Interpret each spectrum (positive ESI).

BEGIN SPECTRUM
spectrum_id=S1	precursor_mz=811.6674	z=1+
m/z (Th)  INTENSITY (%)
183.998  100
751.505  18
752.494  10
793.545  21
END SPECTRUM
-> Composition C47H92N2O6P+; not identified further. This scan alone may not settle the call. Some main peaks are unassigned, so the spectrum may be mixed. tR 22.5 min.

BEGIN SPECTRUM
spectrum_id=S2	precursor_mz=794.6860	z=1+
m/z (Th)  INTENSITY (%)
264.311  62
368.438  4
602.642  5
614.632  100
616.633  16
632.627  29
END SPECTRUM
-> Composition C48H92NO7+; not identified further. This scan alone may not settle the call. tR 24.4 min.

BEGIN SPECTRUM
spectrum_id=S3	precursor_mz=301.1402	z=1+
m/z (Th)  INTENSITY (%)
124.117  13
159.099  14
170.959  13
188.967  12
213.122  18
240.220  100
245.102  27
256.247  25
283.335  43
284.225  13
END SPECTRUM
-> Composition C16H22NaO4+; not identified further. This ion alone may not settle the call. tR 24.0 min.

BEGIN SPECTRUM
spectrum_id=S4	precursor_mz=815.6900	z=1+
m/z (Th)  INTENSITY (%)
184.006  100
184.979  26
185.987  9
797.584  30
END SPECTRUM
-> A weak lead: SM 42:2;O2, C47H93N2O6P, [M+H]+. What was isolated is the M+2 isotope of that ion. tR 23.1 min.

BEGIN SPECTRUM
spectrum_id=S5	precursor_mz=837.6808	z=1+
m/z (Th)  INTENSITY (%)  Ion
146.982  11  C2H5NaO4P+
654.616  100
655.621  10
778.609  51  C44H86NNaO6P+ (loss of C3H9N)
779.615  6
837.683  5  C47H95N2NaO6P+ precursor
END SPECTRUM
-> Likely the lipid SM 42:1;O2 (C47H95N2O6P, [M+Na]+). tR 24.0 min.

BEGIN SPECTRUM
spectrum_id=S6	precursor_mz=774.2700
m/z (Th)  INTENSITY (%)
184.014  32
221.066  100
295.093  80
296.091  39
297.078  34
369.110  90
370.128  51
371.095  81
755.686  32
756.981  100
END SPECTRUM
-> Likely siloxane background ion. This scan alone may not settle the call. tR 23.9 min.

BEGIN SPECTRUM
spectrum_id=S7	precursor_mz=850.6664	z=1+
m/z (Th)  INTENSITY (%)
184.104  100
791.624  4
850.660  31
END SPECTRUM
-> Ion formula probably C50H93NO7P+. This scan alone may not settle the call. Some main peaks are unassigned, so the spectrum may be mixed. tR 22.9 min.

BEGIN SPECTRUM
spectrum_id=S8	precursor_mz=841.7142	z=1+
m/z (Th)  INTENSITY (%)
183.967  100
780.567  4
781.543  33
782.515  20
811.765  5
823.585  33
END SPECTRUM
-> Ion formula probably C49H98N2O6P+. This scan alone may not settle the call. tR 24.1 min.

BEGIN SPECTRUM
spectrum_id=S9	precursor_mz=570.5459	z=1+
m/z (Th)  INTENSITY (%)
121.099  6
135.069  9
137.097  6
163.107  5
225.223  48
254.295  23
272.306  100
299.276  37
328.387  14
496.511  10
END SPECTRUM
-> Ion formula probably C35H72NO4+. This scan alone may not settle the call. tR 22.6 min.

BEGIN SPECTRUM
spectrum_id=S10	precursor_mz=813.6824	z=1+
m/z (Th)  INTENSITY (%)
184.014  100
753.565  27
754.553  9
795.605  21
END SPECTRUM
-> A weak lead: SM 42:2;O2, C47H93N2O6P, [M+H]+. tR 23.6 min.

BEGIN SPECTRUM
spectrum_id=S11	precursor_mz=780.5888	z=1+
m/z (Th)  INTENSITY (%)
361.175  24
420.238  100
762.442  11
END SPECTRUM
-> Ion formula probably C45H83NO7P+. tR 23.0 min.

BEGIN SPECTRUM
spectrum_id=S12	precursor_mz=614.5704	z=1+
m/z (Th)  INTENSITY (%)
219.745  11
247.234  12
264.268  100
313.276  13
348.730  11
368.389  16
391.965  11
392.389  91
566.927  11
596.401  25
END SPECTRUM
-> Ion formula probably C37H76NO5+. This scan alone may not settle the call. tR 24.2 min.

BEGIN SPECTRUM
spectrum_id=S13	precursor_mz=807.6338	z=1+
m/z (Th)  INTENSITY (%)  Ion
146.982  10  C2H5NaO4P+
624.569  100
748.562  42  C42H80NNaO6P+ (loss of C3H9N)
807.637  4  C45H89N2NaO6P+ precursor
END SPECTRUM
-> A weak lead: SM 40:2;O2, C45H89N2O6P, [M+Na]+. tR 22.4 min.

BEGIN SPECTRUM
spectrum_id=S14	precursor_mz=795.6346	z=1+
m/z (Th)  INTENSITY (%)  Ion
146.982  13  C2H5NaO4P+
184.073  3
262.253  5  C18H32N+
612.569  100  C39H75NNaO2+
736.561  38  C41H80NNaO6P+ (loss of C3H9N)
END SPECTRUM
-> Ion C44H89N2NaO6P+, likely [M+Na]+ of C44H89N2O6P; structure open. Likely class: Sphingolipids. tR 22.9 min.

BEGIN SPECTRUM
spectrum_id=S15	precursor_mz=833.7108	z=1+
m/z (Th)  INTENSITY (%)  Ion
125.000  4  C2H6O4P+
184.073  100  C5H15NO4P+
END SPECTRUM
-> A weak lead: SM 42:0;O3, C47H97N2O7P, [M+H]+. This scan alone may not settle the call. tR 23.7 min.

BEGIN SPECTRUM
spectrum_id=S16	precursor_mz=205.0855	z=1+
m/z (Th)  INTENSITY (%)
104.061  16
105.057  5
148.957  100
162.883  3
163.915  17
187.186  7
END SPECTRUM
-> Ion formula probably C12H13O3+. This scan alone may not settle the call. Some main peaks are unassigned, so the spectrum may be mixed. tR 24.3 min.

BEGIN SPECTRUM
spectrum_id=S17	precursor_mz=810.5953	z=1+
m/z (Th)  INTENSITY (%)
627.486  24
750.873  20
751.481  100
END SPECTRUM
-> Composition C44H86NNaO8P+; not identified further. This scan alone may not settle the call. Some main peaks are unassigned, so the spectrum may be mixed. tR 22.0 min.

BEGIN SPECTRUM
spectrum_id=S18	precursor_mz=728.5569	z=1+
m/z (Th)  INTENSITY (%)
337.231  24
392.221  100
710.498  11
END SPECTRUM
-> Ion formula probably C41H79NO7P+. This scan alone may not settle the call. tR 22.0 min.

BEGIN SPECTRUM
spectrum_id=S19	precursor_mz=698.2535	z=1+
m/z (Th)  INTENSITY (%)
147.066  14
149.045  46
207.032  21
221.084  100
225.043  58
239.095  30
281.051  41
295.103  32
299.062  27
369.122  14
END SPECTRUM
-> Fragments with one fitting formula: 149.045 C5H9O5+, 147.066 C6H11O4+. tR 23.0 min.

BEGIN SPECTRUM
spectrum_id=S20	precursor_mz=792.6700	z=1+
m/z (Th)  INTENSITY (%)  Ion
264.246  56
600.586  5
612.564  100  C45H72+•
614.579  15  C45H74+•
630.570  29
667.619  4
END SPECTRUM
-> Likely the lipid HexCer 42:2;O2 (C48H91NO8, [M+H-H2O]+). This scan alone may not settle the call. tR 23.5 min.

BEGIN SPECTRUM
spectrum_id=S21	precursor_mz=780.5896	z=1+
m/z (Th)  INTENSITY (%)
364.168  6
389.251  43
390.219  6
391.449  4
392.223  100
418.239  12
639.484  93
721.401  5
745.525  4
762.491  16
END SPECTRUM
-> Ion formula probably C45H83NO7P+. This scan alone may not settle the call. tR 22.6 min.

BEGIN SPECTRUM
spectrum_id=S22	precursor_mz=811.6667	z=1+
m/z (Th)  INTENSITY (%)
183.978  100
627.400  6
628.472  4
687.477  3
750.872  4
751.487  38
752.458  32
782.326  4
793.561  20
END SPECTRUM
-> Ion formula probably C47H92N2O6P+. This scan alone may not settle the call. tR 22.6 min.

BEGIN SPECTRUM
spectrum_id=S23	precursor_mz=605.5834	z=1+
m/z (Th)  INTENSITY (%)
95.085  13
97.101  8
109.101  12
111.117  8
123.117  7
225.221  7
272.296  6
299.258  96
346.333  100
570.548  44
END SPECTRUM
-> Precursor loses H2O + NH3 to 570.548. Fragments with one fitting formula: 123.117 C9H15+, 111.117 C8H15+, 109.101 C8H13+, 97.101 C7H13+, 95.085 C7H11+. tR 22.6 min.

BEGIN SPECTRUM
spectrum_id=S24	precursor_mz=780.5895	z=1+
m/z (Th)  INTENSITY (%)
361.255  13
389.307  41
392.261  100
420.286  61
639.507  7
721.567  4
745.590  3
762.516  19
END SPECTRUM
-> Composition C45H83NO7P+; not identified further. This scan alone may not settle the call. tR 22.9 min.

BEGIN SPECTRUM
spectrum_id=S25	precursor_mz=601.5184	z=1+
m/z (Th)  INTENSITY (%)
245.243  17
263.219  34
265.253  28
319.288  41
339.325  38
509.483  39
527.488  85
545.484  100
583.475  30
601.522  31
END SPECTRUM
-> Ion formula probably C39H69O4+. This scan alone may not settle the call. Some main peaks are unassigned, so the spectrum may be mixed. tR 22.4 min.

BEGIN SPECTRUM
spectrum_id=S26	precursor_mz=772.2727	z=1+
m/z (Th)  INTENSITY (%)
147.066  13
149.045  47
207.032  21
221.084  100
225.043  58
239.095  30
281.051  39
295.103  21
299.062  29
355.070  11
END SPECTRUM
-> Fragments with one fitting formula: 149.045 C5H9O5+, 147.066 C6H11O4+. tR 23.8 min.

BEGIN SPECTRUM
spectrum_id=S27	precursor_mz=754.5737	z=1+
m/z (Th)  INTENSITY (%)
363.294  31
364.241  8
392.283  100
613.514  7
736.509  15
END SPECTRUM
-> Composition C43H81NO7P+; not identified further. Likely class: Glycerophospholipids. This scan alone may not settle the call. tR 22.5 min.

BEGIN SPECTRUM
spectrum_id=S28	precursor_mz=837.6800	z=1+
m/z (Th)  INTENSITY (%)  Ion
146.982  10  C2H5NaO4P+
654.616  100
778.609  48  C44H86NNaO6P+ (loss of C3H9N)
837.686  10  C47H95N2NaO6P+ precursor
END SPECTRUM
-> Likely the lipid SM 42:1;O2 (C47H95N2O6P, [M+Na]+). tR 24.4 min.

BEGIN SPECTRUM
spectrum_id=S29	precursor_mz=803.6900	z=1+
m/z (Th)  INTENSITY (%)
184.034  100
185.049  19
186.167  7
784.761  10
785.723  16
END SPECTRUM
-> Ion formula probably C46H94N2O6P+. What was isolated is the M+2 isotope of that ion. tR 23.9 min.

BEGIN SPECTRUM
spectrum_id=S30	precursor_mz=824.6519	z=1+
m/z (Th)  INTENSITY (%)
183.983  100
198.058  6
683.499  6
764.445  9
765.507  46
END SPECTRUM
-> Ion formula probably C48H91NO7P+. This scan alone may not settle the call. Some main peaks are unassigned, so the spectrum may be mixed. tR 23.1 min.

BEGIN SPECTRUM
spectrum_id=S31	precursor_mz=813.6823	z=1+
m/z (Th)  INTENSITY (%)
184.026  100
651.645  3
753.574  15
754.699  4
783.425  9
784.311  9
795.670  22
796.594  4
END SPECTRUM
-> Ion formula probably C47H94N2O6P+. This scan alone may not settle the call. tR 23.7 min.

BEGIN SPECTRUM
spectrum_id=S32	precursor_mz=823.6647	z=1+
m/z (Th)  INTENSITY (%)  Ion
146.982  15  C2H5NaO4P+
640.601  100
641.604  34
764.593  50  C43H84NNaO6P+ (loss of C3H9N)
765.597  18
823.667  4  C46H93N2NaO6P+ precursor
END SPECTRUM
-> Ion C46H93N2NaO6P+, likely [M+Na]+ of C46H93N2O6P; structure open. tR 23.7 min.

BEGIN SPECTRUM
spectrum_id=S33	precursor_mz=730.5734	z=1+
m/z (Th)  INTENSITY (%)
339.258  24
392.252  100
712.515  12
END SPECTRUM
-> Composition C41H81NO7P+; not identified further. This scan alone may not settle the call. tR 22.9 min.

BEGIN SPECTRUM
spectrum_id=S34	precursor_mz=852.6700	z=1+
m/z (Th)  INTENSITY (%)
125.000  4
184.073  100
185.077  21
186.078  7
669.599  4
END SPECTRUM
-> Likely the lipid PC O-42:5 (C50H92NO7P, [M+H]+). What was isolated is the M+2 isotope of that ion. tR 22.9 min.

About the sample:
Organism: Homo sapiens
Instrument: LTQ Velos ETD
Clinical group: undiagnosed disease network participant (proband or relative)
Material: blood plasma
Method: LC-MS/MS lipidomics positive mode
Title: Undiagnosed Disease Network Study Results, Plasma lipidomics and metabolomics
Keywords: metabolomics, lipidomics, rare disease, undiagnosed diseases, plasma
